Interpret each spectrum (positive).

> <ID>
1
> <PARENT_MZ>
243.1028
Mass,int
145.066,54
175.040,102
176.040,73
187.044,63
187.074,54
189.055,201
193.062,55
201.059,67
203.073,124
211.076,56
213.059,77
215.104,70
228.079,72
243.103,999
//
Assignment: Tentative composition C15H15O3+. RT = 4.0 min

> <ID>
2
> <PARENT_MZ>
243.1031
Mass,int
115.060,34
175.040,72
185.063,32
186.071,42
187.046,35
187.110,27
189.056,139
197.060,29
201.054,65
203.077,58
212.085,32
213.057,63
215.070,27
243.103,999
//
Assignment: Tentative composition C15H15O3+. RT = 4.0 min

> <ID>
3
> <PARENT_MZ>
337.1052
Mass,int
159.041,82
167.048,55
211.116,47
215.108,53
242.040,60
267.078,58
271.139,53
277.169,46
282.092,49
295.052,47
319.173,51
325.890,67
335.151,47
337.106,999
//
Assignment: Tentative composition C18H18NaO5+. This scan alone may not settle the call. RT = 4.0 min

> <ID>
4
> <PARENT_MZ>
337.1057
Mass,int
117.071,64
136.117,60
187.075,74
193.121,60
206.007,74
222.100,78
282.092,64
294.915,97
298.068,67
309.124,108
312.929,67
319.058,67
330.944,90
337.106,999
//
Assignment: Tentative composition C18H18NaO5+. This scan alone may not settle the call. RT = 4.0 min

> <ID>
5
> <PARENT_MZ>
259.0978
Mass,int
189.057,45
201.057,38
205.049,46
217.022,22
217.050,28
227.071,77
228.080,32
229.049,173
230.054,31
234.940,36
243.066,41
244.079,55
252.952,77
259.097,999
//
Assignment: Tentatively Xanthoxyletin, COc1c2c(cc3oc(=O)ccc13)OC(C)(C)C=C2 or a related isomer (C15H14O4, [M+H]+). Confidence 0.58. RT = 4.0 min.
Ranked candidates for C15H14O4 [M+H]+: 4-methoxy-8,8-dimethylpyrano[2,3-f]chromen-2-one, COc1cc(=O)oc2c3c(ccc12)OC(C)(C)C=C3 (14%); Xanthoxyletin, COc1c2c(cc3oc(=O)ccc13)OC(C)(C)C=C2 (11%); 3-methoxy-8,8-dimethylpyrano[2,3-f]chromen-2-one, COc1cc2ccc3c(c2oc1=O)C=CC(C)(C)O3 (5%); 5-Methoxyseselin, COc1cc2c(c3oc(=O)ccc13)C=CC(C)(C)O2 (5%); Alloxanthoxyletin, COc1cc2oc(=O)ccc2c2c1C=CC(C)(C)O2 (4%); not listed (61%)
Assigned peaks: 189.057 C11H9O3+ loss of C4H6O; 201.057 C12H9O3+ loss of C3H6O; 205.049 C11H9O4+ loss of C4H6; 217.050 C12H9O4+ loss of C3H6; 227.071 C14H11O3+ loss of CH4O; 229.049 C13H9O4+ loss of C2H6; 243.066 C14H11O4+ loss of CH4; 259.097 precursor

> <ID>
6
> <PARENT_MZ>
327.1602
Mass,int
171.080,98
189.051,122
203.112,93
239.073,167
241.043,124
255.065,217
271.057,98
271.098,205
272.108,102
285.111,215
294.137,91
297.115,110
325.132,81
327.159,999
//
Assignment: Tentative composition C20H23O4+. RT = 4.0 min

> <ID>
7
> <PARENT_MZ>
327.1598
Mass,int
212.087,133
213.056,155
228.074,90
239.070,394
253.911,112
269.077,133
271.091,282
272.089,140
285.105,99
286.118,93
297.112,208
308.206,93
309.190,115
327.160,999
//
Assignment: Tentative composition C20H23O4+. RT = 4.1 min

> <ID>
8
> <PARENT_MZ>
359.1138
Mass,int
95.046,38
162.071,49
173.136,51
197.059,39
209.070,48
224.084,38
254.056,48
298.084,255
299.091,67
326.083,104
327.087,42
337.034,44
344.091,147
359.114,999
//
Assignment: Likely formula C19H18O7 ([M+H]+, ion C19H19O7+). RT = 4.1 min

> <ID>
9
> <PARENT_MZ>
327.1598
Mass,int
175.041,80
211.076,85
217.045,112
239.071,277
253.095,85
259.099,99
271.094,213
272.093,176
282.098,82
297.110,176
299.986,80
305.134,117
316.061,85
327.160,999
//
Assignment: Tentative composition C20H23O4+. RT = 4.1 min

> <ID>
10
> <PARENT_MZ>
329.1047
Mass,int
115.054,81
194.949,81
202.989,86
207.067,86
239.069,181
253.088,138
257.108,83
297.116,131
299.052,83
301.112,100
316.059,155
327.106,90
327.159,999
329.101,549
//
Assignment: The ion is C18H17O6+. This scan alone may not settle the call. Some main peaks are unassigned, so the spectrum may be mixed. RT = 4.1 min

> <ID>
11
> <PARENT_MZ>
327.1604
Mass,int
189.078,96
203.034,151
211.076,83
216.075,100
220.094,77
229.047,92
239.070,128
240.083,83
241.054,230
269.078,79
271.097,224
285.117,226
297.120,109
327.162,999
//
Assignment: The ion is C20H23O4+. This scan alone may not settle the call. RT = 4.2 min

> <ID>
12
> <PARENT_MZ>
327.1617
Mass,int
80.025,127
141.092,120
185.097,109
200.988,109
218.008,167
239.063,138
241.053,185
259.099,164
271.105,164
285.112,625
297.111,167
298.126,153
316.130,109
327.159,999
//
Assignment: The ion is C20H23O4+. This scan alone may not settle the call. RT = 4.2 min

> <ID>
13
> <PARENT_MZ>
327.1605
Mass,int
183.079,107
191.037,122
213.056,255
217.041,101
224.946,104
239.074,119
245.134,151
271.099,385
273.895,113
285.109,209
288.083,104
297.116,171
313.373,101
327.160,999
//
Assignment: The ion is C20H23O4+. This scan alone may not settle the call. RT = 4.2 min

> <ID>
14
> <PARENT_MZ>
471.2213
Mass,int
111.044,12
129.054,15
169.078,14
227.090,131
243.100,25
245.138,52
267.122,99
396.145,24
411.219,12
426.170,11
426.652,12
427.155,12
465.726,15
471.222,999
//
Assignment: Tentative composition C21H36NaO10+. This scan alone may not settle the call. Confidence 0.84. RT = 4.2 min.
Assigned peaks: 111.044 C6H7O2+; 129.054 C6H9O3+; 227.090 C9H16NaO5+; 471.222 precursor

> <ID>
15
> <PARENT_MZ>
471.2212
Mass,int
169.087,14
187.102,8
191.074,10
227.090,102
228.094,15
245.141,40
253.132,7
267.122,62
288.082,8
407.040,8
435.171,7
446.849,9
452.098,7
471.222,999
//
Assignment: Tentative composition C21H36NaO10+. Confidence 0.68. RT = 4.2 min.
Ranked candidates for C21H36O10 [M+Na]+: CC(O)COC(=O)CCCCC(=O)OCC(C)OC(=O)CCCCC(=O)OCC(C)O (in silico) (8%); CC(COC(=O)CCCCC(=O)OCCCO)OC(=O)CCCCC(=O)OCCCO (in silico) (4%); not listed (88%)
Assigned peaks: 169.087 C9H13O3+; 227.090 C9H16NaO5+; 245.141 C12H21O5+; 471.222 precursor

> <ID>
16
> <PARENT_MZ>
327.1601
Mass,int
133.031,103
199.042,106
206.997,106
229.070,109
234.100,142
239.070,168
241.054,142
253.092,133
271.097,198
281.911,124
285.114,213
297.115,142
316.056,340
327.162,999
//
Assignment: Tentative composition C20H23O4+. RT = 4.2 min

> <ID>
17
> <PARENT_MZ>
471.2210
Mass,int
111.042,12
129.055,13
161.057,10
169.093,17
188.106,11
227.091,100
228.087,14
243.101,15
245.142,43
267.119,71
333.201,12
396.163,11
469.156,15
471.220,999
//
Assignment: Likely formula C21H36O10 ([M+Na]+, ion C21H36NaO10+). This scan alone may not settle the call. Confidence 0.92. RT = 4.2 min.
Assigned peaks: 111.042 C4H8NaO2+; 129.055 C6H9O3+; 161.057 C8H10NaO2+; 471.220 precursor

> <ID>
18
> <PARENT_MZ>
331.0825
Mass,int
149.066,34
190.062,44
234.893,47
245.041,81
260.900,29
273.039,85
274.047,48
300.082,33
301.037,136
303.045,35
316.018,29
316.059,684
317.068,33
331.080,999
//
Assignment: Tentative composition C17H15O7+. Confidence 0.86. RT = 4.3 min.
Assigned peaks: 273.039 C14H9O6+ loss of C3H6O; 301.037 C15H9O7+ loss of C2H6; 317.068 C16H13O7+ loss of CH2; 331.080 precursor

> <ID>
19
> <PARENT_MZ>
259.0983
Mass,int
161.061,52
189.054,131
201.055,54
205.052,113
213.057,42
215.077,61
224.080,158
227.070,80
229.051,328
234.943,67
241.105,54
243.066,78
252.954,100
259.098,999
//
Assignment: Tentative composition C15H15O4+. Confidence 0.86. RT = 4.3 min.
Ranked candidates for C15H14O4 [M+H]+: 5-Methoxyseselin, COc1cc2c(c3oc(=O)ccc13)C=CC(C)(C)O2 (7%); Alloxanthoxyletin, COc1cc2oc(=O)ccc2c2c1C=CC(C)(C)O2 (5%); Xanthoxyletin, COc1c2c(cc3oc(=O)ccc13)OC(C)(C)C=C2 (4%); not listed (84%)
Assigned peaks: 161.061 C10H9O2+ loss of C5H6O2; 189.054 C11H9O3+ loss of C4H6O; 201.055 C12H9O3+ loss of C3H6O; 213.057 C13H9O3+ loss of C2H6O; 227.070 C14H11O3+ loss of CH4O; 229.051 C13H9O4+ loss of C2H6; 243.066 C14H11O4+ loss of CH4; 259.098 precursor

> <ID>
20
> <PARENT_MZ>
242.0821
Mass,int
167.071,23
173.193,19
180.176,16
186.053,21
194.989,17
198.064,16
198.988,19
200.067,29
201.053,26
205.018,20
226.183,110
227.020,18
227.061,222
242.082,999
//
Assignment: The ion is C14H12NO3+. This scan alone may not settle the call. Confidence 0.94. RT = 4.3 min

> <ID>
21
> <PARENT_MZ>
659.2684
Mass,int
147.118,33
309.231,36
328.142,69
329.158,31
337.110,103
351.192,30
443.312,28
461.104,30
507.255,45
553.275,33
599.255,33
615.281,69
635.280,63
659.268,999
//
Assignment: Likely formula C32H44O13 ([M+Na]+, ion C32H44NaO13+). This ion alone may not settle the call. Confidence 0.79. RT = 4.3 min.
Assigned peaks: 147.118 C11H15+; 309.231 C15H33O6+; 351.192 C21H28NaO3+; 461.104 C20H22NaO11+; 507.255 C25H40NaO9+; 553.275 C30H42NaO8+; 615.281 C31H44NaO11+ loss of CO2; 659.268 precursor

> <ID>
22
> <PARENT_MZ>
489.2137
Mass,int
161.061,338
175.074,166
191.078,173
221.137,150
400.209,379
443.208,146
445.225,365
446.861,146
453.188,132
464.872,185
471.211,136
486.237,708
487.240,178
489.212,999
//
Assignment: Tentative composition C26H33O9+. This scan alone may not settle the call. RT = 4.3 min

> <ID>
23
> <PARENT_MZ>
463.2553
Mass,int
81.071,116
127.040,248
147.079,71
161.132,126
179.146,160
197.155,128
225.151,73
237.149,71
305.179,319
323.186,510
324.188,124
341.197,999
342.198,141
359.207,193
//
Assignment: Tentative composition C23H35N4O6+. The call may need more than this one scan. Confidence 0.59. RT = 4.3 min.
Assigned peaks: 81.071 C6H9+; 127.040 C6H7O3+; 161.132 C12H17+; 197.155 C12H21O2+; 225.151 C13H21O3+; 237.149 C14H21O3+; 323.186 C18H27O5+; 359.207 C19H27N4O3+

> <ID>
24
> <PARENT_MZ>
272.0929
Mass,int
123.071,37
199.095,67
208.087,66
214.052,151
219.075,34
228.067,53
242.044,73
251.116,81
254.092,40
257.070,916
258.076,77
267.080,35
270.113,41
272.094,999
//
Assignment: Likely formula C15H13NO4 ([M+H]+, ion C15H14NO4+). This scan alone may not settle the call. Confidence 0.93. RT = 4.4 min.
Assigned peaks: 214.052 C12H8NO3+ loss of C3H6O; 228.067 C13H10NO3+ loss of C2H4O; 242.044 C13H8NO4+ loss of C2H6; 272.094 precursor

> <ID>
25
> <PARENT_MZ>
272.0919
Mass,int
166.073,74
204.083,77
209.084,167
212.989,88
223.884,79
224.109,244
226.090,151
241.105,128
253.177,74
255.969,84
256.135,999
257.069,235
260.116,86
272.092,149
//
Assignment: The ion is C15H14NO4+. This scan alone may not settle the call. Some main peaks are unassigned, so the spectrum may be mixed. RT = 4.4 min

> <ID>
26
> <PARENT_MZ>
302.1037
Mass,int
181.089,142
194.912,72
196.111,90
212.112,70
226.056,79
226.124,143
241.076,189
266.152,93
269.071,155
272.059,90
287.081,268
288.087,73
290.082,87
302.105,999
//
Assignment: The ion is C16H16NO5+. This scan alone may not settle the call. RT = 4.4 min

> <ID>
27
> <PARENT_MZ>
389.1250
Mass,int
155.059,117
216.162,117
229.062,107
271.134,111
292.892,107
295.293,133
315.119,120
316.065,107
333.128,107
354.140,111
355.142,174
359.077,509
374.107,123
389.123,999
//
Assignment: Tentative composition C20H21O8+. This scan alone may not settle the call. RT = 4.4 min

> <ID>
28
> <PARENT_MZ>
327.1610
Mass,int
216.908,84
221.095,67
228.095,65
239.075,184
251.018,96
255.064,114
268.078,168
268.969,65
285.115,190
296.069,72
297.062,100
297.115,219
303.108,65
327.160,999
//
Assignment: Tentative composition C20H23O4+. This scan alone may not settle the call. RT = 4.4 min

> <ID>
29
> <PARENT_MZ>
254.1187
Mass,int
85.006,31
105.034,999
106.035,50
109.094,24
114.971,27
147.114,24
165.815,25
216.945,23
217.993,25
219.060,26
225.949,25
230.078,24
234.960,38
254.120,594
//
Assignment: Tentative composition C16H16NO2+. This scan alone may not settle the call. Confidence 0.81. RT = 4.5 min.
Assigned peaks: 105.034 C7H5O+; 254.120 precursor

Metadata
Species: Citrus sinensis
Instrument: maXis 4G
Preparation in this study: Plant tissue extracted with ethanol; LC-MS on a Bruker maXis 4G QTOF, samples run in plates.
Health: Survivor
Genotype: rootstock: Swingle
Hlb disease rating: 1
Material: Leaf
Strain: Hamlin
Title: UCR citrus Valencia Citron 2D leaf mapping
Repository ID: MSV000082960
